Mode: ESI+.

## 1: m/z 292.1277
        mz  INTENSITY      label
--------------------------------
  101.0549        109
  102.0477        105
  117.0535        146  C5H9O3+
  118.0453         94
  118.0624        322
  120.0756        408 C3H10N3O2+
  130.0610        375 C4H8N3O2+
  130.1013        146
  132.0775        281
  136.0021        105
  136.0742         94 C8H10NO+
  143.0691        127 C7H11O3+
  144.0716        288
  146.0557        573 C4H8N3O3+
  147.1073         86
  154.0600        105 C6H8N3O2+
  159.0896         94
  166.0876        161
  169.0708        101
  172.0661        109
  183.0863        109
  188.0673       1000 C6H10N3O4+
  189.0609        127
  205.0950        442 C11H13N2O2+ loss of C3H5NO2
  246.1160        112
  273.1498        101
  275.0654         97
  292.1320        311
ID: C14H18N3O4+; most likely C14H17N3O4 as [M+H]+. No structure assigned. Likely class: Carboxylic acids and derivatives. It comes off at 79 s.
Candidates for C14H17N3O4 [M+H]+, with the chance of each: NC(CO)C(=O)NC(Cc1c[nH]c2ccccc12)C(=O)O: 0.37 | other: 0.63

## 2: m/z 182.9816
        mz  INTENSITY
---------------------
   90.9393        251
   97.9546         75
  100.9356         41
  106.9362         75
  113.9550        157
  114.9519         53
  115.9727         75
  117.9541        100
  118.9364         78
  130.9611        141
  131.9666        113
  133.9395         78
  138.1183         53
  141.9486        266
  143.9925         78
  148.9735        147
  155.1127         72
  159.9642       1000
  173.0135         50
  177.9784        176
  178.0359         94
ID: Likely inorganic or metal-containing ion. It comes off at 80 s.

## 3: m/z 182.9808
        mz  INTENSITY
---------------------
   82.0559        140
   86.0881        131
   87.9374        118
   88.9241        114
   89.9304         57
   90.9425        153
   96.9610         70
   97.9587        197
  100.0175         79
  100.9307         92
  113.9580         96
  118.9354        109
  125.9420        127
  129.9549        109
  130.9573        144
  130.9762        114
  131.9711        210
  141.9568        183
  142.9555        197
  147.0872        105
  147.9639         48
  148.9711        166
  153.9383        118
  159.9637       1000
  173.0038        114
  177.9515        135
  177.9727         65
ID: Likely inorganic or metal-containing ion. This scan alone may not settle the call. It comes off at 82 s.

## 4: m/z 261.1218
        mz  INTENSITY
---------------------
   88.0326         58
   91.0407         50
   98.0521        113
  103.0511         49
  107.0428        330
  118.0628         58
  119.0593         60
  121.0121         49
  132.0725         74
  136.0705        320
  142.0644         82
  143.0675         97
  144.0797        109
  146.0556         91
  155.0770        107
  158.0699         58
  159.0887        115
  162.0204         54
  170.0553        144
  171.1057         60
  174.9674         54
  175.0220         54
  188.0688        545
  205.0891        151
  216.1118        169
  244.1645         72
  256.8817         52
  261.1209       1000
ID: Tentatively cyclo(tyrosyl-prolyl), O=C1NC(Cc2ccc(O)cc2)C(=O)N2CCCC12 or a related isomer (C14H16N2O3, [M+H]+). It comes off at 83 s.

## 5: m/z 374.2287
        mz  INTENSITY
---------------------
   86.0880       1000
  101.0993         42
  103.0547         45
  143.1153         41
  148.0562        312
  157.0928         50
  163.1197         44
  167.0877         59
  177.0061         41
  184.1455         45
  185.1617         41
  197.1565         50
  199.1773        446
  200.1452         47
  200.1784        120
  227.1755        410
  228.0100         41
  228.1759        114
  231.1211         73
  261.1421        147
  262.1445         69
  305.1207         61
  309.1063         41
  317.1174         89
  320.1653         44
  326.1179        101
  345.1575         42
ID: Best ion formula, uncertain: C17H32N3O6+. This scan alone may not settle the call. Much of the strong signal is not assigned to this ion. It comes off at 83 s.

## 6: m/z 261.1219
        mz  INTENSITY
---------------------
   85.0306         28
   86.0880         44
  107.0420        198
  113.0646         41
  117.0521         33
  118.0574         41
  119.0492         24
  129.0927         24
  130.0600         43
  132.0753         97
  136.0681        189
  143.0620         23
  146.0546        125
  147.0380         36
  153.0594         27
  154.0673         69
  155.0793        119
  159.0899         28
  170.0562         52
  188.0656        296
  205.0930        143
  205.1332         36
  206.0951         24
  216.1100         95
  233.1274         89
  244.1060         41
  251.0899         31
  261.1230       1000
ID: Best ion formula, uncertain: C14H17N2O3+. This scan alone may not settle the call. Much of the strong signal is not assigned to this ion. It comes off at 84 s.

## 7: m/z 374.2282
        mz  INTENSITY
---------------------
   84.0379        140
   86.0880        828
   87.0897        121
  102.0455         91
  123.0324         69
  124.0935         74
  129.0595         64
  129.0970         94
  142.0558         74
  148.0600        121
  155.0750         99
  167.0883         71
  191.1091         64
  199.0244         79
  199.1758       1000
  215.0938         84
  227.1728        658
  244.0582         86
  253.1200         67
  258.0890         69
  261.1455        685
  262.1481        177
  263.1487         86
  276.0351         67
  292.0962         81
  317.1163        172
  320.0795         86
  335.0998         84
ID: Best ion formula, uncertain: C17H32N3O6+. Much of the strong signal is not assigned to this ion. It comes off at 84 s.

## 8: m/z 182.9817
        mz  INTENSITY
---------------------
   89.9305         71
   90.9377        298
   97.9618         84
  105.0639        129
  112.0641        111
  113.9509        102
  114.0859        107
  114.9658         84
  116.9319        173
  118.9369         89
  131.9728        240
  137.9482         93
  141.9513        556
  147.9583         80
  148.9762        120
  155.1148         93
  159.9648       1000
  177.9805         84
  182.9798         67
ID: Likely inorganic or metal-containing ion. It comes off at 84 s.

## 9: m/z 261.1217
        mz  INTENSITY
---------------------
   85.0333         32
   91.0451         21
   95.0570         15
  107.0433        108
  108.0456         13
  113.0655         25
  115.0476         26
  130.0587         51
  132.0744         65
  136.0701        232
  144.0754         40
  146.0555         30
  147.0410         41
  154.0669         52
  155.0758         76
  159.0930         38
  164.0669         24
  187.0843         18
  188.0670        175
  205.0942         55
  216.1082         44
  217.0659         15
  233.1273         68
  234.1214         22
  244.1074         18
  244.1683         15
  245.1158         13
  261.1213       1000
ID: Best ion formula, uncertain: C14H17N2O3+. This scan alone may not settle the call. It comes off at 85 s.

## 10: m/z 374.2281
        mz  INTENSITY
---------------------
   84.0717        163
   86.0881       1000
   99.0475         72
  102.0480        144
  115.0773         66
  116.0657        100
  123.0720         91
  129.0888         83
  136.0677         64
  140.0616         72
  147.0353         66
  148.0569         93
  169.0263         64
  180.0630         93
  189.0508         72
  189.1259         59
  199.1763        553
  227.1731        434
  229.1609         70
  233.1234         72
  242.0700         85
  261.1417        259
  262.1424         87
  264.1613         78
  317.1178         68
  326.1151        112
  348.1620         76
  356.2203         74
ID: Best ion formula, uncertain: C17H32N3O6+. This scan alone may not settle the call. Much of the strong signal is not assigned to this ion. It comes off at 85 s.

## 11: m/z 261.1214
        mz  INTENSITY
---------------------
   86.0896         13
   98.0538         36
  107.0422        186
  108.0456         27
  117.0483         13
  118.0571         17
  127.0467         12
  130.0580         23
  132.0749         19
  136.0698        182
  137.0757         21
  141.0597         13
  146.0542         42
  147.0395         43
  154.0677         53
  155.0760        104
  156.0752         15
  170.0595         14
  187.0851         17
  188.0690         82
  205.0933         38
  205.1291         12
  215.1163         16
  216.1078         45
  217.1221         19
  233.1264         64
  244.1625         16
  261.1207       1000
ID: Best ion formula, uncertain: C14H17N2O3+. This scan alone may not settle the call. It comes off at 86 s.

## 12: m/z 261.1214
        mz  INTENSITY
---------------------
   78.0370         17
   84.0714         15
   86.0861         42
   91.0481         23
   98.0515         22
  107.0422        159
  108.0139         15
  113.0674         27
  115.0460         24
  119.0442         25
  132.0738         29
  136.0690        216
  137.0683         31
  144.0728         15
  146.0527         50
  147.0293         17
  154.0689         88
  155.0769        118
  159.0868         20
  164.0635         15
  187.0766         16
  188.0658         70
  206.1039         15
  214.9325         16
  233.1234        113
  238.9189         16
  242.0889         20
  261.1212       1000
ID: The ion is C14H17N2O3+. This scan alone may not settle the call. It comes off at 86 s.

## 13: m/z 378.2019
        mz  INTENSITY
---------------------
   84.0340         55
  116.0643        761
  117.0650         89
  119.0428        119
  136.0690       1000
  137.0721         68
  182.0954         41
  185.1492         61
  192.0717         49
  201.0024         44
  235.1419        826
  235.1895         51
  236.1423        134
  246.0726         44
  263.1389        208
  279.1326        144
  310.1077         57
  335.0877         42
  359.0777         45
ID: C19H28N3O5+; most likely C19H27N3O5 as [M+H]+. No structure assigned. Much of the strong signal is not assigned to this ion. It comes off at 87 s.

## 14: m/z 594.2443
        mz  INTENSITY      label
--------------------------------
  102.0458        130   C8H6+•
  110.0651        141
  111.0853        124
  129.0959        183
  138.0499        900
  155.0770        214
  185.0885        118
  202.0505        238 C11H8NO3+
  213.0845        141
  219.0751        458 C11H11N2O3+
  223.1553        275 C11H19N4O+
  235.0805        108
  251.1483        259
  332.1431        485 C13H22N3O7+
  348.1233        304
  358.1605        130
  376.1703        248 C15H26N3O8+
  424.7208        159
  425.7331        116
  463.1449        570 C17H27N4O9S+
  517.7651        124
  530.2335        277
  577.2286        143
  582.7886        130
  591.2951       1000
  591.7910        564
  592.2799        238
  594.2440        546 C23H40N5O11S+ (precursor)
ID: C23H40N5O11S+; most likely C23H39N5O11S as [M+H]+. No structure assigned. This scan alone may not settle the call. It comes off at 88 s.

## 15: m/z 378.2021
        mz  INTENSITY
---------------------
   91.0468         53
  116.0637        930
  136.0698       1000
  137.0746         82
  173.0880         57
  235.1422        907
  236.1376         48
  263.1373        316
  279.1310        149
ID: C19H28N3O5+; most likely C19H27N3O5 as [M+H]+. No structure assigned. Much of the strong signal is not assigned to this ion. It comes off at 89 s.

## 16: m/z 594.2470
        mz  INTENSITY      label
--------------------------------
   84.0292        133
  110.0643        687
  138.0502        977
  155.0744        154
  178.1318        210
  185.0856        179 C7H13N4S+
  202.0479        195
  213.0855        131 C9H13N2O4+
  219.0760        410 C11H11N2O3+
  223.1594        161 C8H23N4OS+
  251.1467        190
  256.1257        292
  332.1396        582
  333.1540        126
  348.0993        144 C7H18N5O11+
  358.1544        164
  376.1736        428
  445.2258        131
  463.1472        438 C17H27N4O9S+
  464.1574        144
  523.2296        131 C22H39N2O10S+ loss of CHN3O
  530.2487        141
  582.2910        126
  582.7896        126
  591.2976       1000
  591.7955        669
  592.2892        267
  594.2482        451 C23H40N5O11S+ (precursor)
ID: C23H40N5O11S+; most likely C23H39N5O11S as [M+H]+. No structure assigned. This scan alone may not settle the call. It comes off at 89 s.

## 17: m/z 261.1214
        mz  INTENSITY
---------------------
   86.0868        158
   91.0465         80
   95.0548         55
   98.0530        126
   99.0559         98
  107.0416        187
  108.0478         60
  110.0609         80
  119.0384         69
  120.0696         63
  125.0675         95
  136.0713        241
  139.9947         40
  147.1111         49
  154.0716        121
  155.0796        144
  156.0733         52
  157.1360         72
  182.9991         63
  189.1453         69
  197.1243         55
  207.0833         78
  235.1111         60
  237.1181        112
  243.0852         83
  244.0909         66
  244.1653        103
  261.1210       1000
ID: The ion is C14H17N2O3+. This scan alone may not settle the call. Much of the strong signal is not assigned to this ion. It comes off at 89 s.

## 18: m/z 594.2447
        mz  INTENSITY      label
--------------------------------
  110.0625        359
  129.0988        175
  138.0494        781
  178.1305        351
  191.0265        147 C9H7N2OS+
  202.0502        251 C11H8NO3+
  213.0850        163
  219.0768        247 C11H11N2O3+
  223.1511        331 C14H23S+
  240.1301        167 C6H18N5O5+
  247.1276        151 C10H19N2O5+
  249.0957        147
  256.1283        151 C11H18N3O4+
  332.1397        642
  333.1470        151
  348.1215        363
  358.1683        195
  373.1712        147
  376.1649        398
  377.1512        187 C10H25N4O11+
  463.1548        299 C22H27N2O7S+
  474.2479        251
  508.7445        171
  511.2731        199
  530.2446        283
  591.2957       1000
  591.7888        458
  591.8216        339
ID: C23H40N5O11S+; most likely C23H39N5O11S as [M+H]+. No structure assigned. This scan alone may not settle the call. It comes off at 90 s.

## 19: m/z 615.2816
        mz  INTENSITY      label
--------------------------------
   84.0719         36
   85.0756         27  C4H9N2+
  102.0478         34
  129.0948        260
  134.0358         27
  139.0863         35 C7H11N2O+
  157.0935         31
  173.0316         33
  188.0093         32
  190.0974         29 C10H12N3O+
  195.1096         42
  207.1002         38
  209.1031         33 C9H13N4O2+
  222.1174         45
  240.1321        129
  247.1065        447 C13H15N2O3+
  248.1025         34 C12H14N3O3+
  249.1077         83
  258.1423         28
  269.9324         28
  323.1907         27
  351.1548         39
  369.1238         40 C15H21N4O5S+
  369.1870         80
  439.1077         34 C20H23O9S+
  466.2389         33
  496.6807         30
  615.2804       1000 C26H43N6O9S+ (precursor)
ID: C26H43N6O9S+; most likely C26H42N6O9S as [M+H]+. No structure assigned. This scan alone may not settle the call. It comes off at 90 s.

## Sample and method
Source given for the study: Homo sapiens
Instrument: maXis
Study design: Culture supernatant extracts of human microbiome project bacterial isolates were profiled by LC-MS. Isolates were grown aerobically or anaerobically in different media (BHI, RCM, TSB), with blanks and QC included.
This injection: method: C18 reverse phase, positive ESI, maXis Impact HD; medium: tryptic soy broth; setting: aerobic; material: culture supernatant; strain: Enterococcus faecalis TX2137; extract: SPE, 100% methanol elution
Dataset: HMP cultures full set
